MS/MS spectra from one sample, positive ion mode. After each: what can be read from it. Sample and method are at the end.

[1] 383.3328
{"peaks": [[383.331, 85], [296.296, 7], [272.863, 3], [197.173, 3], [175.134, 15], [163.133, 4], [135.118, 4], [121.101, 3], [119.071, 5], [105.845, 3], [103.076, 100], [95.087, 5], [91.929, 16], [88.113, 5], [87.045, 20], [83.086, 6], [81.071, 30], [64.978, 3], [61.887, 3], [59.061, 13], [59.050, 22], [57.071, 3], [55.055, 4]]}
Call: Tentative composition C27H43O+. This spectrum alone may not be enough to confirm it. Some main peaks are unassigned, so the spectrum may be mixed. Retention time: 0.2 min.

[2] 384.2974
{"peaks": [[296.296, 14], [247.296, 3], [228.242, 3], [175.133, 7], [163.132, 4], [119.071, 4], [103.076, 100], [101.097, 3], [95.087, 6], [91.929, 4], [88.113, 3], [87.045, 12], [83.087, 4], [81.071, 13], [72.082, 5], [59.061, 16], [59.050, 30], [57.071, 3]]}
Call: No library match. Ranked ion formulas (unconfirmed): C19H38N5O3+ (89% of fragment height). Fragments with one fitting formula: 95.087 C7H11+, 87.045 C4H7O2+, 81.071 C6H9+, 59.061 C2H7N2+, 59.050 C3H7O+. Retention time: 0.4 min.

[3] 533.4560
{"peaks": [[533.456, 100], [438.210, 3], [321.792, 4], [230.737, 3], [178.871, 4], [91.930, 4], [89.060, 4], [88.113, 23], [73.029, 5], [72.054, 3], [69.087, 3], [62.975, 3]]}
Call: Composition C32H62NaO4+; not identified further. Another ion of the same compound would help confirm this. Retention time: 0.6 min.

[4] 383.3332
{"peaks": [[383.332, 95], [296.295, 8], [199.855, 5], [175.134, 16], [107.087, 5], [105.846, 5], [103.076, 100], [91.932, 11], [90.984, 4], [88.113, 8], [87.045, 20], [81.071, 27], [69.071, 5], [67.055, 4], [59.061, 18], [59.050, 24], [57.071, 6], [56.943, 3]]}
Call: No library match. No formula scored well. Fragments with one fitting formula: 107.087 C8H11+, 88.113 C5H14N+, 87.045 C4H7O2+, 81.071 C6H9+, 69.071 C5H9+, 59.061 C2H7N2+, 59.050 C3H7O+, 57.071 C4H9+. Retention time: 0.7 min.

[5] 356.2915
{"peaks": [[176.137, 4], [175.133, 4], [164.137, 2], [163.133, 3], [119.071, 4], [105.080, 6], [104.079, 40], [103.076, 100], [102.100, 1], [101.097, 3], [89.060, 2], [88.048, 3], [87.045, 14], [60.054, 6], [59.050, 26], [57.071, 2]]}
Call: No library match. No formula scored well. Fragments with one fitting formula: 87.045 C4H7O2+, 59.050 C3H7O+. Retention time: 0.8 min.

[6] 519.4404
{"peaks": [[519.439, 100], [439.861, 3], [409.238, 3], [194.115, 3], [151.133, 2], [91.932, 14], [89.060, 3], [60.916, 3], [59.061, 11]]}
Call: Tentative composition C31H60NaO4+. Another ion of the same compound would help confirm this. Retention time: 0.9 min.

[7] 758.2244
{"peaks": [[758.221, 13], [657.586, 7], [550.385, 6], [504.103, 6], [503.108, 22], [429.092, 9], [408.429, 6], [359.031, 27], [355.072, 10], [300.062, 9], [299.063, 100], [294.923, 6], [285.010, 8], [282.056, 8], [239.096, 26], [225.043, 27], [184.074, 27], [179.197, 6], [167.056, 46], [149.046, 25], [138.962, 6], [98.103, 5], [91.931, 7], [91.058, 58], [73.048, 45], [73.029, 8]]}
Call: Reads as siloxane background ion. Estimated probability 0.95. Retention time: 0.9 min.

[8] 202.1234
{"peaks": [[202.123, 100, "C13H16NO+ (precursor)"], [185.165, 1], [175.095, 4], [174.092, 44, "C11H12NO+ (loss of C2H4)"], [173.084, 2], [145.089, 1], [102.092, 1], [72.082, 1]]}
Call: [M+H]+ of C13H15NO; best candidate, uncertain: 6-ethoxy-2,4-dimethylquinoline, CCOc1ccc2nc(C)cc(C)c2c1. Estimated probability 0.66. Retention time: 1.0 min.
Possible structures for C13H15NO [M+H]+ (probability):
  6-ethoxy-2,4-dimethylquinoline, CCOc1ccc2nc(C)cc(C)c2c1 (0.66)
  something else (0.34)

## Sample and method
Organism or sample type: Homo sapiens
MS platform: Q-Exactive
Preparation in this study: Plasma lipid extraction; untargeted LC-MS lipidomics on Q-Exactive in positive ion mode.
Clinical group: early-stage lung cancer
Material: plasma
Method: positive mode LC-MS, Q-Exactive
Title: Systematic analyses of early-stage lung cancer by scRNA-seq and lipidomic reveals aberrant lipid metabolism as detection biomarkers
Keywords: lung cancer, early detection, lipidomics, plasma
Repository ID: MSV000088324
